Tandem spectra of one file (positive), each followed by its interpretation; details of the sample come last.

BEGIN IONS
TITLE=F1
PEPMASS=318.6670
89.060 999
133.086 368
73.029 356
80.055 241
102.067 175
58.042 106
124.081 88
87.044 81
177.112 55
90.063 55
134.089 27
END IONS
By mass alone: 89.060 C4H9O2+, 87.044 C4H7O2+, 73.029 C3H5O2+. It comes off at 3.1 min.

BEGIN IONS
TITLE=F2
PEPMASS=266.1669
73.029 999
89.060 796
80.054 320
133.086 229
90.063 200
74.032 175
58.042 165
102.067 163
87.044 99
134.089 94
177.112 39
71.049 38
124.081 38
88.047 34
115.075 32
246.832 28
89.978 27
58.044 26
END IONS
Unknown. It comes off at 3.3 min.

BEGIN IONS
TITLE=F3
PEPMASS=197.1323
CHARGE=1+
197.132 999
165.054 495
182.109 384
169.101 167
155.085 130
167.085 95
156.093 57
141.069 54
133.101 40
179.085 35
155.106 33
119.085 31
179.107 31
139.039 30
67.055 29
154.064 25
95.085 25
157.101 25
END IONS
The ion is C15H17+. Estimated probability 1.00. It comes off at 4.8 min.
Peak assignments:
  m/z 67.055 C5H7+
  m/z 95.085 C7H11+
  m/z 119.085 C9H11+ (C6H6 lost)
  m/z 133.101 C10H13+ (C5H4 lost)
  m/z 141.069 C11H9+ (C4H8 lost)
  m/z 155.085 C12H11+ (C3H6 lost)
  m/z 156.093 C12H12+•
  m/z 157.101 C12H13+ (C3H4 lost)
  m/z 167.085 C13H11+ (C2H6 lost)
  m/z 169.101 C13H13+ (C2H4 lost)
  m/z 182.109 C14H14+•
  m/z 197.132 C15H17+ precursor

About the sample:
Source given for the study: environmental samples
Acquired on: Q Exactive
Sample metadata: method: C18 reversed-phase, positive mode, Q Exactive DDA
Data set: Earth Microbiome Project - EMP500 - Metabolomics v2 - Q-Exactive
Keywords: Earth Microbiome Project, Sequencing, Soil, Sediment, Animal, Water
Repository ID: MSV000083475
